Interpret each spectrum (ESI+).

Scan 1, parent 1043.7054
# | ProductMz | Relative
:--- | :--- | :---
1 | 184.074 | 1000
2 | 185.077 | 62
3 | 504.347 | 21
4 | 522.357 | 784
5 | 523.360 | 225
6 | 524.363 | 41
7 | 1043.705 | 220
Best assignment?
Ion formula C52H105N2O14P2+; adduct and structure open. It comes off at 424 s.

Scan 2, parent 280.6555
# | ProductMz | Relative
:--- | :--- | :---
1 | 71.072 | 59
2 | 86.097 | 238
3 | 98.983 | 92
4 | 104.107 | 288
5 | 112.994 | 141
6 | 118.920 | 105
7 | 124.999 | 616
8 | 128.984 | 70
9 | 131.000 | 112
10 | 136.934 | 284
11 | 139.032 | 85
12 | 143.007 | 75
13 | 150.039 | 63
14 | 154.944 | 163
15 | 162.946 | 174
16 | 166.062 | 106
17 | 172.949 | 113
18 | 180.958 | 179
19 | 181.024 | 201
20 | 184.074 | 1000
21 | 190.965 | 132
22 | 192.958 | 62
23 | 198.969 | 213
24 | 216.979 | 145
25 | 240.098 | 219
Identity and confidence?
Reads as inorganic or metal-containing ion. A better scan would help confirm this. Confidence 0.78. It comes off at 425 s.

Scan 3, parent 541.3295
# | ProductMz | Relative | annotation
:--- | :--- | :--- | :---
1 | 86.095 | 29 | 
2 | 104.107 | 212 | 
3 | 146.982 | 156 | 
4 | 184.074 | 28 | 
5 | 339.289 | 167 | C21H39O3+
6 | 340.294 | 31 | 
7 | 475.214 | 21 | 
8 | 485.264 | 1000 | C25H42O7P+ loss of C4H8
9 | 486.267 | 169 | 
10 | 504.348 | 32 | 
Best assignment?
Ion formula probably C29H50O7P+. This ion alone may not settle the call. Confidence 0.67. It comes off at 431 s.

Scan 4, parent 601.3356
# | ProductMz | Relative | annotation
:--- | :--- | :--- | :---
1 | 98.984 | 42 | H4O4P+
2 | 155.010 | 135 | C3H8O5P+
3 | 173.022 | 23 | 
4 | 261.037 | 34 | 
5 | 267.269 | 30 | 
6 | 335.072 | 30 | 
7 | 341.306 | 1000 | C21H41O3+
8 | 342.309 | 233 | 
9 | 343.312 | 34 | 
Which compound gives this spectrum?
Likely the lipid LPI 18:0 (C27H53O12P, [M+H]+). Confidence 0.78. It comes off at 438 s.

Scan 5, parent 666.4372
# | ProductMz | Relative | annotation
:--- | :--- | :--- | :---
1 | 184.073 | 1000 | 
2 | 185.074 | 46 | 
3 | 345.239 | 602 | C22H33O3+
4 | 346.244 | 110 | 
5 | 367.250 | 42 | C21H35O5+
6 | 666.439 | 72 | precursor
Annotation?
C33H65NO10P+; most likely C33H64NO10P as [M+H]+. No structure assigned. Class: Glycerophospholipids. Confidence 0.78. It comes off at 459 s.

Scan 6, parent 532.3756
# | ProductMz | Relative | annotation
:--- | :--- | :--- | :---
1 | 104.107 | 163 | C5H14NO+
2 | 120.966 | 48 | 
3 | 146.982 | 81 | C2H5NaO4P+
4 | 184.072 | 71 | 
5 | 341.310 | 60 | 
6 | 461.265 | 68 | 
7 | 462.267 | 50 | 
8 | 473.301 | 1000 | C23H47NaO6P+ loss of C3H9N
9 | 474.306 | 258 | 
10 | 532.375 | 145 | precursor
Annotation?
Likely the lipid LPC O-18:0 (C26H56NO6P, [M+Na]+). Confidence 0.78. It comes off at 472 s.

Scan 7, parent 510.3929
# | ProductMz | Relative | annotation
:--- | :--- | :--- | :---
1 | 72.044 | 49 | C3H6NO+
2 | 86.097 | 73 | C5H12N+
3 | 104.107 | 842 | C5H14NO+
4 | 105.111 | 67 | 
5 | 125.000 | 363 | C2H6O4P+
6 | 184.073 | 1000 | 
7 | 185.074 | 52 | 
8 | 341.304 | 98 | C21H41O3+
9 | 508.374 | 58 | 
10 | 510.396 | 785 | precursor
What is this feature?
Likely the lipid LPC O-18:0 (C26H56NO6P, [M+H]+). Confidence 0.77. It comes off at 473 s.

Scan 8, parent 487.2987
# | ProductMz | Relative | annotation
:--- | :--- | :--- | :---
1 | 184.074 | 63 | 
2 | 263.048 | 377 | 
3 | 264.053 | 85 | 
4 | 319.108 | 686 | C17H20O4P+
5 | 320.115 | 164 | 
6 | 321.111 | 43 | 
7 | 375.173 | 1000 | C21H28O4P+
8 | 376.176 | 254 | 
9 | 431.235 | 109 | C25H36O4P+ loss of C4H8
10 | 432.242 | 80 | 
Which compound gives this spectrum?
[M+H]+ of C29H43O4P; best candidate, uncertain: CC(C)(C)c1cc2c(c(C(C)(C)C)c1)OP(=O)(O)Oc1c(cc(C(C)(C)C)cc1C(C)(C)C)C2. Confidence 0.52. It comes off at 479 s.
Structure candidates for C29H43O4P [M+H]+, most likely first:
  CC(C)(C)c1cc2c(c(C(C)(C)C)c1)OP(=O)(O)Oc1c(cc(C(C)(C)C)cc1C(C)(C)C)C2: 0.52
  CC(C)(C)c1ccc2c(C(C)(C)C)c1Cc1c(C(C)(C)C)ccc(c1C(C)(C)C)OP(=O)(O)O2: 0.04
  COP1(=O)Oc2c(cc(C(C)(C)C)cc2C(C)(C)C)-c2cc(C(C)(C)C)cc(C(C)(C)C)c2O1: 0.04
  CC(C)(C)c1cc2c(c(C(C)(C)C)c1)Cc1c(cc(C(C)(C)C)cc1C(C)(C)C)OP(=O)(O)O2: 0.04
  not listed: 0.36

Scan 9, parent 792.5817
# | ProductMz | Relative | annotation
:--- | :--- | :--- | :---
1 | 146.983 | 65 | C4H4O4P+
2 | 184.073 | 1000 | 
3 | 185.076 | 42 | 
4 | 307.300 | 21 | 
5 | 552.333 | 22 | 
6 | 605.550 | 120 | C39H73O4+
7 | 606.555 | 66 | C35H77NO4P+
8 | 733.516 | 103 | 
9 | 734.517 | 44 | 
10 | 735.523 | 31 | 
11 | 774.572 | 36 | 
12 | 792.584 | 150 | 
Which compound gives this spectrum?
Ion formula probably C42H83NO10P+. A better scan would help confirm this. Confidence 0.82. It comes off at 493 s.

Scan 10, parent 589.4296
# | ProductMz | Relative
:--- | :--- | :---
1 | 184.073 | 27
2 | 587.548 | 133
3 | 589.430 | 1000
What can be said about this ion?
Ion formula C30H62NaO9+; adduct and structure open. This ion alone may not settle the call. It comes off at 506 s.

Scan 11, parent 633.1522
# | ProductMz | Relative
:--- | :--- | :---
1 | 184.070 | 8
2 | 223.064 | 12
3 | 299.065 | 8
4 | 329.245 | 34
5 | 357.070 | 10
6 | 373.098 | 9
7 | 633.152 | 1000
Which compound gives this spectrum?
Reads as siloxane background ion. A better scan would help confirm this. Confidence 0.93. It comes off at 569 s.

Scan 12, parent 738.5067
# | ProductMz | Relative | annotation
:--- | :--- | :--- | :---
1 | 120.967 | 106 | C2H2O4P+
2 | 184.074 | 172 | 
3 | 282.282 | 163 | 
4 | 304.264 | 278 | C20H34NO+
5 | 305.265 | 72 | 
6 | 322.277 | 29 | 
7 | 337.241 | 31 | 
8 | 337.273 | 155 | 
9 | 338.277 | 36 | 
10 | 361.272 | 88 | 
11 | 362.276 | 34 | 
12 | 384.229 | 29 | 
13 | 402.240 | 1000 | 
14 | 403.244 | 295 | 
15 | 457.234 | 301 | 
16 | 458.239 | 77 | 
17 | 738.507 | 224 | precursor
Annotation?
[M+Na]+ of C39H74NO8P; a weak lead is CCCCCC=CCC=CCCCCCCCC(=O)OCC(O)COP(=O)(O)OCCNC(=O)CCCCCCCCCCCCCCC or something close to it. Class: Glycerophospholipids. Confidence 0.58. It comes off at 593 s.
Structure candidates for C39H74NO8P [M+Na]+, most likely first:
  CCCCCC=CCC=CCCCCCCCC(=O)OCC(O)COP(=O)(O)OCCNC(=O)CCCCCCCCCCCCCCC: 0.58
  CCCCCC=CCC=CCCCCCCCC(=O)OC(CO)COP(=O)(O)OC(CN)C(=O)CCCCCCCCCCCCCCC: 0.05
  not listed: 0.37

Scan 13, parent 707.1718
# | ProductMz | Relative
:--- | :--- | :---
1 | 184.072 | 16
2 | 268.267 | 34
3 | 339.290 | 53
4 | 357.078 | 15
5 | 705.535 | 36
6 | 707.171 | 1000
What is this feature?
Reads as siloxane background ion. A better scan would help confirm this. Confidence 0.93. It comes off at 600 s.

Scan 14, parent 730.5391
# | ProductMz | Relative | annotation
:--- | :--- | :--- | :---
1 | 184.075 | 319 | 
2 | 184.886 | 62 | 
3 | 185.077 | 54 | 
4 | 296.296 | 292 | C19H38NO+
5 | 320.861 | 92 | 
6 | 337.275 | 1000 | C21H37O3+
7 | 338.279 | 335 | 
8 | 394.274 | 59 | 
Which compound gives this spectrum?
[M+H]+ of C40H76NO8P; a weak lead is CCCCCC=CCC=CCCCCCCCC(=O)OCC(O)COP(=O)(O)OCCNC(=O)CCCCCCCCCCCCCCCC or something close to it. Confidence 0.61. It comes off at 607 s.
Structure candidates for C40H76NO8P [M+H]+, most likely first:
  CCCCCC=CCC=CCCCCCCCC(=O)OCC(O)COP(=O)(O)OCCNC(=O)CCCCCCCCCCCCCCCC: 0.61
  not listed: 0.39

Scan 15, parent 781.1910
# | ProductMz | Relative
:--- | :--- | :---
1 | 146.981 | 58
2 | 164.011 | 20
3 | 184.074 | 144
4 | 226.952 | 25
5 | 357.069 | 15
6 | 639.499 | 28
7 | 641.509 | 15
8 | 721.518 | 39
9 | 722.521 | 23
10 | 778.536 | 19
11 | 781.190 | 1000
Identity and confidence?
Reads as siloxane background ion. A better scan would help confirm this. Confidence 0.93. It comes off at 628 s.

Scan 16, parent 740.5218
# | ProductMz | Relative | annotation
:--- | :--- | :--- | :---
1 | 120.967 | 66 | C2H2O4P+
2 | 184.074 | 367 | 
3 | 226.953 | 72 | 
4 | 299.061 | 57 | 
5 | 300.061 | 50 | C12H15NO6P+
6 | 304.262 | 188 | C20H34NO+
7 | 339.293 | 189 | 
8 | 359.028 | 54 | 
9 | 384.231 | 84 | 
10 | 402.241 | 1000 | 
11 | 403.243 | 282 | 
12 | 459.251 | 177 | C23H40O7P+
13 | 460.254 | 71 | 
14 | 597.496 | 60 | 
15 | 737.514 | 70 | 
16 | 740.517 | 167 | precursor
Best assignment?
[M+H]+ of C41H74NO8P; a weak lead is LNAPE 18:2/N-18:2, CCCCCC=CCC=CCCCCCCCC(=O)NCCOP(=O)(O)OCC(O)COC(=O)CCCCCCCC=CCC=CCCCCC or something close to it. A better scan would help confirm this. Confidence 0.65. It comes off at 629 s.
Structure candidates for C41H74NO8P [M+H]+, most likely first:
  LNAPE 18:2/N-18:2, CCCCCC=CCC=CCCCCCCCC(=O)NCCOP(=O)(O)OCC(O)COC(=O)CCCCCCCC=CCC=CCCCCC: 0.65
  not listed: 0.35

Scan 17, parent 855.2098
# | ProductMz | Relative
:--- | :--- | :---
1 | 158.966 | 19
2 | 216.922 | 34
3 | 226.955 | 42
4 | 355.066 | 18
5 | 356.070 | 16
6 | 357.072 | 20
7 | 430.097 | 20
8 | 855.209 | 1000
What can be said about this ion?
Reads as siloxane background ion. A better scan would help confirm this. Confidence 0.93. It comes off at 654 s.

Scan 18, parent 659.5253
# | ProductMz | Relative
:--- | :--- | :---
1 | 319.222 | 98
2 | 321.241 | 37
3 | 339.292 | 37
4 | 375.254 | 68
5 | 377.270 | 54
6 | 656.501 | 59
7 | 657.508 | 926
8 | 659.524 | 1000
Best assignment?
Ion formula C39H72NaO6+; adduct and structure open. It comes off at 659 s.

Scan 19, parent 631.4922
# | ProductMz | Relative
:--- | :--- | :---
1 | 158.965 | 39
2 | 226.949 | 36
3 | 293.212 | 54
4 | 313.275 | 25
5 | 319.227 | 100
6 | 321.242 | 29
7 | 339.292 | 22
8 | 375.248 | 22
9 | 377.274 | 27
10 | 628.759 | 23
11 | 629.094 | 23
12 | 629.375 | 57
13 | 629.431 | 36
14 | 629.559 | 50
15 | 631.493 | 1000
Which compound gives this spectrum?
Ion formula probably C37H68NaO6+. A better scan would help confirm this. It comes off at 661 s.

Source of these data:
Source given for the study: food metagenome
Instrument: maXis
Material: food and beverage
Method: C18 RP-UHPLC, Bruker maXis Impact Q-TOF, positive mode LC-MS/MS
Extract: ethanol
Dataset: Global Foodomics dataset 3500
